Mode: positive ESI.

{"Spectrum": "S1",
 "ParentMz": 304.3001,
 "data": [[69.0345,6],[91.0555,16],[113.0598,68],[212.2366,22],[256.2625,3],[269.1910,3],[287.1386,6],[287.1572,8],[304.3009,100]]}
The ion is C21H38N+. A better scan would help confirm this. It comes off at 1.1 min.

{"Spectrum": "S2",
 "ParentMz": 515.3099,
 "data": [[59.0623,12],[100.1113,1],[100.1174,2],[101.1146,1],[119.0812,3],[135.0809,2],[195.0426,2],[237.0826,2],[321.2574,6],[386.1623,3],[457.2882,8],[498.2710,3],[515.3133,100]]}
Low-mass fragments fit 119.0812 C4H11N2O2+, 100.1113 C6H14N+. It comes off at 1.1 min.

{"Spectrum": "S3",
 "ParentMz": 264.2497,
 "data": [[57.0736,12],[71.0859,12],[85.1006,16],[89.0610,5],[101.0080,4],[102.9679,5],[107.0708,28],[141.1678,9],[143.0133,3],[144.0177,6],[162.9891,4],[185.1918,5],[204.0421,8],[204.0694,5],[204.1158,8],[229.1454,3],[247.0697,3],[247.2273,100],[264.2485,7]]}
Unknown. It comes off at 1.1 min.

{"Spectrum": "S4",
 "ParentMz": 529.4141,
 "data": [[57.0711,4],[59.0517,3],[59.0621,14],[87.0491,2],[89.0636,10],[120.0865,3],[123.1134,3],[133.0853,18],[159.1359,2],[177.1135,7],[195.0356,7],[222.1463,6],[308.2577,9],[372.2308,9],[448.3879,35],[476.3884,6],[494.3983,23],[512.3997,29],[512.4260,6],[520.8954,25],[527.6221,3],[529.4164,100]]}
Ion formula probably C26H58NO9+. The selected precursor is its M+1 isotope peak. It comes off at 1.2 min.

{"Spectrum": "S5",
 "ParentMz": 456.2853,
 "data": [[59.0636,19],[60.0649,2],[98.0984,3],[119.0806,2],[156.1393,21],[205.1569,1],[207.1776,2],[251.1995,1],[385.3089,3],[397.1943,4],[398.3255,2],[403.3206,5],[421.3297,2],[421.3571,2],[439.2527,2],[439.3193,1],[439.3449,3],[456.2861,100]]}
Low-mass fragments fit 156.1393 C9H18NO+, 119.0806 C4H11N2O2+. It comes off at 1.2 min.

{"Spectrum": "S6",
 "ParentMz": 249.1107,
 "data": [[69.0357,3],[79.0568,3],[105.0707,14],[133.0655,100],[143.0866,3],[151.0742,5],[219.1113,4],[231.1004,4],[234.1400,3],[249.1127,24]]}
Ion formula probably C14H17O4+. This spectrum alone may not be enough to confirm it. It comes off at 1.3 min.
Assigned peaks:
- m/z 105.0707 C8H9+
- m/z 133.0655 C9H9O+
- m/z 249.1127 precursor

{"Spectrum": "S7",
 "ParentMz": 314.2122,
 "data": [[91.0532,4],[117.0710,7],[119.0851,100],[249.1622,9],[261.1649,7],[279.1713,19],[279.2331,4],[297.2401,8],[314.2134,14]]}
Candidate ion formulas, none certain: C20H28NO2+ 0.55. If right, neutral C20H27NO2, [M+H]+. Assuming C20H28NO2+: assigned ions: 261.1649 C20H21+, 119.0851 C9H11+, 117.0710 C9H9+. It comes off at 1.4 min.

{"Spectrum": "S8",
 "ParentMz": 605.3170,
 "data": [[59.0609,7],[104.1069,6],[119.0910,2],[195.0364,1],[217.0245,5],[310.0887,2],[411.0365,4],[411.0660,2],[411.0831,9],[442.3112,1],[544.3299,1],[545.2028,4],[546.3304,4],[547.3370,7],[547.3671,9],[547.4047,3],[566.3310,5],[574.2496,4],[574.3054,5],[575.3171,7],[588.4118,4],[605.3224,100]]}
Low-mass fragments fit 104.1069 C5H14NO+, 59.0609 C2H7N2+. Often a marker: 104.1069 (choline); isomers are possible. It comes off at 1.4 min.

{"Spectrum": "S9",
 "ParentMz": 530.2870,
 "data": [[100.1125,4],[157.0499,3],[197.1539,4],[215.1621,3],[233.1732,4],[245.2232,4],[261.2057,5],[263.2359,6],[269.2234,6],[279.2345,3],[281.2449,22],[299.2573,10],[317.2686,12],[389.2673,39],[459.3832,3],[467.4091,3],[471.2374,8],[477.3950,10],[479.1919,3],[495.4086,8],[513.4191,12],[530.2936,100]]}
Neutral losses: C2H8NO4P to 389.2673. Low-mass fragments fit 100.1125 C6H14N+. It comes off at 1.5 min.

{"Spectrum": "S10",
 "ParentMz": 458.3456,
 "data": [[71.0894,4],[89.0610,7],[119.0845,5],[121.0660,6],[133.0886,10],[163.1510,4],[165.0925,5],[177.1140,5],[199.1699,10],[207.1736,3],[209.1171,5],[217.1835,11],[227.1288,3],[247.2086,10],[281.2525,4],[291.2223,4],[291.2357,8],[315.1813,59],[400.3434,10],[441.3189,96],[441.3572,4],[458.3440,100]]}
Candidate ion formulas, none certain: C25H48NO6+ 0.84. If right, neutral C25H44O6, [M+NH4]+. Assuming C25H48NO6+: peaks explained: 441.3189 C25H45O6+, 400.3434 C23H46NO4+, 315.1813 C16H27O6+, 209.1171 C12H17O3+, 199.1699 C12H23O2+, 165.0925 C10H13O2+, 121.0660 C8H9O+. Neutral losses: NH3 to 441.3189. It comes off at 1.6 min.

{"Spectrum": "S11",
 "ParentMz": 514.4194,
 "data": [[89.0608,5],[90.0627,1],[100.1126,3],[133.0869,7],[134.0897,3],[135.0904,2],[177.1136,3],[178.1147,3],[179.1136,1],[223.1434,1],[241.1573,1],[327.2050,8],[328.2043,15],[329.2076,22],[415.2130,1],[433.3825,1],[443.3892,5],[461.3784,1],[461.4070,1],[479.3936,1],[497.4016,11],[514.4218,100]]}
Ion formula probably C26H58NO8+. The selected precursor is its M+2 isotope peak. It comes off at 1.8 min.

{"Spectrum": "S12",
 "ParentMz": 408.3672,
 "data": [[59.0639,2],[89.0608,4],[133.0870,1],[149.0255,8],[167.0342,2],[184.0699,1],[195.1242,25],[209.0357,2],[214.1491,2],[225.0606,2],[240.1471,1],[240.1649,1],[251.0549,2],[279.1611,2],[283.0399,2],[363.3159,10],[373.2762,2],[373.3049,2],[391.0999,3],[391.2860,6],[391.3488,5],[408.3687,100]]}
Ion formula probably C22H50NO5+. It comes off at 1.8 min.

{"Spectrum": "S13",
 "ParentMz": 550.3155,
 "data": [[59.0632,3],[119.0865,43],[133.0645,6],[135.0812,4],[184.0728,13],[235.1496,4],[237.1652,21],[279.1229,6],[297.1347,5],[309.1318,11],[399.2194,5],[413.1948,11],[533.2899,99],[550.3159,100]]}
Candidate ion formulas, none certain: C33H44NO6+ 0.57; C25H48N3O8S+ 0.15; C28H49NNaO6S+ 0.13. Assuming C33H44NO6+: fragments: 533.2899 C33H41O6+, 413.1948 C24H29O6+, 399.2194 C24H31O5+, 309.1318 C16H21O6+, 297.1347 C15H21O6+, 279.1229 C15H19O5+, 237.1652 C18H21+, 235.1496 C18H19+, 133.0645 C9H9O+, 119.0865 C9H11+. Neutral losses: NH3 to 533.2899. It comes off at 1.8 min.

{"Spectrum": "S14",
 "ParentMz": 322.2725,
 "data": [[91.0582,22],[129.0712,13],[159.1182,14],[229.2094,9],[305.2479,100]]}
Candidate ion formulas, none certain: C20H36NO2+ 0.87. Assuming C20H36NO2+: main product ions: 305.2479 C20H33O2+, 159.1182 C12H15+, 129.0712 C10H9+. Neutral losses: NH3 to 305.2479. It comes off at 1.9 min.

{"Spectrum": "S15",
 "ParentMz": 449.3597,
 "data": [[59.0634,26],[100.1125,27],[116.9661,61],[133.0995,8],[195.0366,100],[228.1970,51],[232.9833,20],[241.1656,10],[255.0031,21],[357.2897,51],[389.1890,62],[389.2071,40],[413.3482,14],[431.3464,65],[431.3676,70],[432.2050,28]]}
Ion formula probably C26H50NaO4+. This spectrum alone may not be enough to confirm it. It comes off at 2.1 min.

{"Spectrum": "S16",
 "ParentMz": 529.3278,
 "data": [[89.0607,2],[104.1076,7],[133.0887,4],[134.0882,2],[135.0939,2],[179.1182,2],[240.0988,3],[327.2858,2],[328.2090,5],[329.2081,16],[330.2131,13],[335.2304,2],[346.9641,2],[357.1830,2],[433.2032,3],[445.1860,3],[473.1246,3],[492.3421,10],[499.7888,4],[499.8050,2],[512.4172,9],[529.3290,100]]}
Low-mass fragments fit 104.1076 C5H14NO+, 89.0607 C4H9O2+. Often a marker: 104.1076 (choline); isomers are possible. It comes off at 2.1 min.

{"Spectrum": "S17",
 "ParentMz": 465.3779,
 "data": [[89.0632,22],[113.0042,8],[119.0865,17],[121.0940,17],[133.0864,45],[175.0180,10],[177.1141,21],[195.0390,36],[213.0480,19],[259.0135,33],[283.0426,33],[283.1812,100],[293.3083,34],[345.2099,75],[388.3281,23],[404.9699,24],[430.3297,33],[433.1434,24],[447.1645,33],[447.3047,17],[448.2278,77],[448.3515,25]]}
The ion is C25H53O7+. This ion alone may not settle the call. It comes off at 2.2 min.

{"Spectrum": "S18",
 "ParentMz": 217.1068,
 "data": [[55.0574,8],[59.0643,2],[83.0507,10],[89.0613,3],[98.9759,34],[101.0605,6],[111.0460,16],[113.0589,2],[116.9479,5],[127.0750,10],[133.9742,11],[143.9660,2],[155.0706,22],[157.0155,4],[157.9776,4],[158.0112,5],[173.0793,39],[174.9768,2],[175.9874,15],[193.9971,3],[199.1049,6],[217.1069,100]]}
Ion formula probably C10H17O5+. This ion alone may not settle the call. It comes off at 2.4 min.

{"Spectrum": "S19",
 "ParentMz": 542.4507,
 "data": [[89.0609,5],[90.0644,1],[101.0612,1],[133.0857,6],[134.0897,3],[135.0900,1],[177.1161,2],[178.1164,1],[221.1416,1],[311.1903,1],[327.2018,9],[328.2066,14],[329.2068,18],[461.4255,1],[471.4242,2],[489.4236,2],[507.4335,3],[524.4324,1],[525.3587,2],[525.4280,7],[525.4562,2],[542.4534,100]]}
Neutral losses: NH3 to 525.4280. Low-mass fragments fit 89.0609 C4H9O2+. Often a marker: 89.0609 (polyethylene glycol unit); isomers are possible. It comes off at 2.5 min.

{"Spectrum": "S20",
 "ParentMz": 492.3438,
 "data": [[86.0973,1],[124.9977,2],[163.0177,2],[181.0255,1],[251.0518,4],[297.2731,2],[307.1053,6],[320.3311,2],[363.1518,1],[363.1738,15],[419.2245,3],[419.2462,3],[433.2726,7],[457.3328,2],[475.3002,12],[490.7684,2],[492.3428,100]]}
Neutral losses: C3H9N to 433.2726. Low-mass fragments fit 86.0973 C5H12N+. It comes off at 3.1 min.

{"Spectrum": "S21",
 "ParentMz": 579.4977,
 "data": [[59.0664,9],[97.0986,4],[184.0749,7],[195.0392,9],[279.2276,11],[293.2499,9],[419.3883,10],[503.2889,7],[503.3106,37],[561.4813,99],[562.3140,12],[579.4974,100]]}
Ion formula probably C36H67O5+. It comes off at 3.3 min.

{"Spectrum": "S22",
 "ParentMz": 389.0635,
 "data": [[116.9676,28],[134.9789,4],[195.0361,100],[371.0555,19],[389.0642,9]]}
The ion at 195.0361 would be the monomer if this is a proton-bound dimer. Neutral losses: H2O to 371.0555. It comes off at 3.8 min.

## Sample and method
Organism or sample type: Homo sapiens
Material: serum
Clinical group: no significant arthralgia, stayed on therapy
Treatment: aromatase inhibitor therapy
Time: 3 months
Method: positive mode
Project: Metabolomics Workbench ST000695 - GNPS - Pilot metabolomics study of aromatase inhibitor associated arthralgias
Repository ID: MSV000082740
